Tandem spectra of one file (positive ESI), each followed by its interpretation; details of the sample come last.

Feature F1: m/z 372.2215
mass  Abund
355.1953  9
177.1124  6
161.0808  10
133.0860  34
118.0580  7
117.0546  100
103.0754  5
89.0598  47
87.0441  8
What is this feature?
[M+NH4]+ of C15H30O9, probably COC(=O)COCCOCCOCCOCCOCCOCCO. Class: Carboxylic acids and derivatives. Retention time: 3.9 min.
Candidates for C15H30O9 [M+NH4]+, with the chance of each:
- COC(=O)COCCOCCOCCOCCOCCOCCO 0.73
- O=C(O)CCOCCOCCOCCOCCOCCOCCO 0.05
- other 0.22
Annotated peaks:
- 87.0441: C4H7O2+
- 89.0598: C4H9O2+ (piece *CCOCCO)
- 103.0754: C5H11O2+
- 117.0546: C5H9O3+
- 133.0860: C6H13O3+ (piece *CCOCCOCCO)
- 161.0808: C7H13O4+
- 177.1124: C8H17O4+ (piece *CCOCCOCCOCCO)
- 355.1953: C15H31O9+ loss of NH3

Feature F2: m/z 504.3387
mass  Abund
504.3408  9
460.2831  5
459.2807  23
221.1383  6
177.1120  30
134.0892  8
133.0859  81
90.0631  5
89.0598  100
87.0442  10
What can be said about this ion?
Tentatively CCOCCOCCOCCOCCOCCOCCOCCOCCOCCOCCO (C22H46O11, [M+NH4]+). Retention time: 4.0 min.
Candidates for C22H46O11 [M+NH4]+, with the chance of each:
- CCOCCOCCOCCOCCOCCOCCOCCOCCOCCOCCO 0.64
- OCCOCCOCCOCCOCCCCOCCOCCOCCOCCOCCO 0.03
- other 0.33
Annotated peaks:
- 87.0442: C4H7O2+
- 89.0598: C4H9O2+
- 133.0859: C6H13O3+
- 177.1120: C8H17O4+
- 221.1383: C10H21O5+
- 459.2807: C20H43O11+ loss of C2H7N
- 504.3408: C22H50NO11+ precursor

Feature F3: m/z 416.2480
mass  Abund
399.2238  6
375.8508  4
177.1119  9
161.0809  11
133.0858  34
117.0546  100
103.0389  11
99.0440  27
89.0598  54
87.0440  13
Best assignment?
Tentatively COC(=O)COCCOCCOCCOCCOCCOCCOCCO (C17H34O10, [M+NH4]+). Class: Carboxylic acids and derivatives. Retention time: 4.0 min.
Candidates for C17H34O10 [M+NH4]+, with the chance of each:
- COC(=O)COCCOCCOCCOCCOCCOCCOCCO 0.69
- O=C(O)CCOCCOCCOCCOCCOCCOCCOCCO 0.04
- other 0.27
Annotated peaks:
- 87.0440: C4H7O2+
- 89.0598: C4H9O2+
- 99.0440: C5H7O2+
- 103.0389: C4H7O3+
- 117.0546: C5H9O3+
- 133.0858: C6H13O3+
- 161.0809: C7H13O4+
- 177.1119: C8H17O4+
- 399.2238: C17H35O10+ loss of NH3

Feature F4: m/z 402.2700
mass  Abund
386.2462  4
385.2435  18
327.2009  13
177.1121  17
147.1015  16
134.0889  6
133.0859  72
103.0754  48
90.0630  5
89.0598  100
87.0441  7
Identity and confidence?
[M+NH4]+ of C17H36O9, probably COCCOCCOCCOCCOCCOCCOCCOCCO. Retention time: 4.0 min.
Candidates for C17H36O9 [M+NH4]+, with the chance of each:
- COCCOCCOCCOCCOCCOCCOCCOCCO 0.76
- other 0.24
Annotated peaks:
- 87.0441: C4H7O2+
- 89.0598: C4H9O2+
- 103.0754: C5H11O2+ (piece *CCOCCOC)
- 133.0859: C6H13O3+
- 147.1015: C7H15O3+ (piece *CCOCCOCCOC)
- 177.1121: C8H17O4+
- 327.2009: C14H31O8+ (piece *OCCOCCOCCOCCOCCOCCOCCO)
- 385.2435: C17H37O9+ loss of NH3

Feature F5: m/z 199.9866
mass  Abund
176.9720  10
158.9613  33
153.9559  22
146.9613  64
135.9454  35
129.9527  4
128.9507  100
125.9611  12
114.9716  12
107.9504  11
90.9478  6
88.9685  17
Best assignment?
Likely inorganic or metal-containing ion. Retention time: 4.0 min.

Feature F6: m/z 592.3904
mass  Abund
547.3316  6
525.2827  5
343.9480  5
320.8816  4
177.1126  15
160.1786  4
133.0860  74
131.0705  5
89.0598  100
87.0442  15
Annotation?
Likely formula C26H54O13 ([M+NH4]+, ion C26H58NO13+). Class: Organooxygen compounds. Retention time: 4.0 min.
Candidates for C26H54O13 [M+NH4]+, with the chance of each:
- CCOCCOCCOCCOCCOCCOCCOCCOCCOCCOCCOCCOCCO 0.43
- OCCOCCOCCOCCOCCOCCCCOCCOCCOCCOCCOCCOCCO 0.05
- other 0.52
Annotated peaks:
- 87.0442: C4H7O2+
- 89.0598: C4H9O2+
- 131.0705: C6H11O3+
- 133.0860: C6H13O3+
- 177.1126: C8H17O4+
- 547.3316: C24H51O13+ loss of C2H7N

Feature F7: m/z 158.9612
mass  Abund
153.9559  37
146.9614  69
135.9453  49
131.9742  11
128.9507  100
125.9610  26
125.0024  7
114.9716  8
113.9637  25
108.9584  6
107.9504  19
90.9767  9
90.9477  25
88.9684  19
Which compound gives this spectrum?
Likely inorganic or metal-containing ion. Retention time: 4.1 min.

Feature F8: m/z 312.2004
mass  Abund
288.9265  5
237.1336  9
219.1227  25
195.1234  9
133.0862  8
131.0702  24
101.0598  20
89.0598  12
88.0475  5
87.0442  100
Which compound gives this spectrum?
Likely formula C13H26O7 ([M+NH4]+, ion C13H30NO7+). Retention time: 4.1 min.
Annotated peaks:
- 87.0442: C4H7O2+
- 89.0598: C4H9O2+
- 101.0598: C5H9O2+
- 131.0702: C6H11O3+
- 133.0862: C6H13O3+
- 195.1234: C8H19O5+
- 219.1227: C10H19O5+ loss of C3H11NO2
- 237.1336: C10H21O6+ loss of C3H9NO

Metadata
Instrument: Q Exactive
Run details: method: positive mode; run type: blank
Project: Marine DOM Hawaii K-Bay Survey
Repository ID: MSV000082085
